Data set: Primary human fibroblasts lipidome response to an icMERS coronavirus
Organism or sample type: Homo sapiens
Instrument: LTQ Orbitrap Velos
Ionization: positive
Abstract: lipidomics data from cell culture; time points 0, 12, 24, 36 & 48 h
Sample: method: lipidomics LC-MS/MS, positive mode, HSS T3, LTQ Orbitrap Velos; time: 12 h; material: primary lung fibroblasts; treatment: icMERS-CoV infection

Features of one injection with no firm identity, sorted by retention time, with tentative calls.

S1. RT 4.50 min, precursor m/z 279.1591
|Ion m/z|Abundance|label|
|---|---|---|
|123.0808|0.133|C8H11O+|
|149.0233|1.000|C8H5O3+|
|149.0598|0.164|C9H9O2+|
|193.0491|0.245|C10H9O4+|
|205.0842|0.135||
|221.1141|0.219||
|231.1734|0.193||
|233.1557|0.142||
|233.1807|0.469||
|261.1474|0.231|C16H21O3+|
|269.3024|0.087||
|279.1556|0.909||
-> Tentatively Dibutyl phthalate, CCCCOC(=O)c1ccccc1C(=O)OCCCC or a related isomer (C16H22O4, [M+H]+). Likely class: Benzene and substituted derivatives. (p = 0.53).
Candidates for C16H22O4 [M+H]+, with the chance of each: Dibutyl phthalate, CCCCOC(=O)c1ccccc1C(=O)OCCCC (0.53); Butyl isobutyl phthalate, CCCCOC(=O)c1ccccc1C(=O)OCC(C)C (0.06); Diisobutyl phthalate, CC(C)COC(=O)c1ccccc1C(=O)OCC(C)C (0.04); none of these (0.37)

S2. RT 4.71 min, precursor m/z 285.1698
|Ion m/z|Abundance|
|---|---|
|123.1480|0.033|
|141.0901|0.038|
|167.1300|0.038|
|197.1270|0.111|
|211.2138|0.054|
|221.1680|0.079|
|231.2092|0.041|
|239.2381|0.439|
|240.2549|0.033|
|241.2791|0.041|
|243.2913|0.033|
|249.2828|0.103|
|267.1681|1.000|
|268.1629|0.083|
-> Tentative composition C15H25O5+. This scan alone may not settle the call. Some main peaks are unassigned, so the spectrum may be mixed.

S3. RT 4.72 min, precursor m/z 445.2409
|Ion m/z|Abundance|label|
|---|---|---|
|123.0414|0.080|C5H8NaO2+|
|137.0570|0.086|C6H10NaO2+|
|181.0836|0.215|C8H14NaO3+|
|183.0630|0.077|C7H12NaO4+|
|195.0994|0.346|C9H16NaO3+|
|239.1256|0.141|C11H20NaO4+|
|253.1410|0.407|C12H22NaO4+|
|311.1831|0.186|C15H28NaO5+|
|313.1615|0.130|C14H26NaO6+|
|341.0182|0.069||
|359.0291|0.071||
|371.2041|0.363|C17H32NaO7+|
|385.2557|0.073||
|445.2405|1.000|precursor|
-> Tentative composition C20H38NaO9+. (p = 0.69)

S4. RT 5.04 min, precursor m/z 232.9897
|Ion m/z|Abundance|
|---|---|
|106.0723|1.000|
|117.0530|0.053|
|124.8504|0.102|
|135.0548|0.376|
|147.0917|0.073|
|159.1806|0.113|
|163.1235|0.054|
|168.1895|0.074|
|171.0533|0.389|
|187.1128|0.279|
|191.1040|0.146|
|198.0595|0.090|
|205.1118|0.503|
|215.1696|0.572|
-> Unassigned.

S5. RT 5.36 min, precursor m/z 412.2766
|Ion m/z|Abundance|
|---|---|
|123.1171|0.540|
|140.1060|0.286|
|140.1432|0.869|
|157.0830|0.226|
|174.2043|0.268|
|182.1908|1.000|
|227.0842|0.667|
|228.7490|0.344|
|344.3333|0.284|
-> Fragments with one fitting formula: 140.1432 C9H18N+, 123.1171 C9H15+.

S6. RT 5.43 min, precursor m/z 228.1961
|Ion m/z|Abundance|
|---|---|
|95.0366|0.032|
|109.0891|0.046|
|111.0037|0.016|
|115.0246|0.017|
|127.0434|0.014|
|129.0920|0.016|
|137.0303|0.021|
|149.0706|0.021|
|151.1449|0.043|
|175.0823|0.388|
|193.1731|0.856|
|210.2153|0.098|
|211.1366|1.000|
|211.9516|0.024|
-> Composition C13H26NO2+; not identified further. This scan alone may not settle the call. Some main peaks are unassigned, so the spectrum may be mixed.

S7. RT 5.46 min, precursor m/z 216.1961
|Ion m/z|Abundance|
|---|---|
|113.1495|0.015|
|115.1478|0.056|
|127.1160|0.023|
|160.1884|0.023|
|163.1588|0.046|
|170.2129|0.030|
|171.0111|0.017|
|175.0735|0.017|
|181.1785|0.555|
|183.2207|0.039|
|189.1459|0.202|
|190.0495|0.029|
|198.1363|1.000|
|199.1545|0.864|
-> Composition C12H26NO2+; not identified further. This scan alone may not settle the call. Some main peaks are unassigned, so the spectrum may be mixed.

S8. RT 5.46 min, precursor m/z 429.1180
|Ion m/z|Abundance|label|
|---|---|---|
|98.9839|0.083||
|149.0234|0.107|C8H5O3+|
|149.0452|0.032|C5H9O5+|
|175.0390|0.045|C10H7O3+|
|193.0495|0.345|C10H9O4+|
|219.0652|0.036|C12H11O4+|
|237.0753|0.074|C12H13O5+|
|297.0392|0.027|C16H9O6+|
|341.0184|0.043||
|341.0654|0.307|C18H13O7+|
|359.0286|0.052||
|359.0762|0.130|C18H15O8+|
|385.0921|0.583|C20H17O8+|
|429.1176|1.000|precursor|
-> Likely formula C22H20O9 ([M+H]+, ion C22H21O9+). (p = 0.82).
Candidates for C22H20O9 [M+H]+, with the chance of each: O=C1OCCOCCOC(=O)c2cccc(c2)C(=O)OCCOC(=O)c2cccc1c2 (0.27); O=C1OCCOCCOC(=O)c2ccc(cc2)C(=O)OCCOC(=O)c2ccc1cc2 (0.27); none of these (0.46)
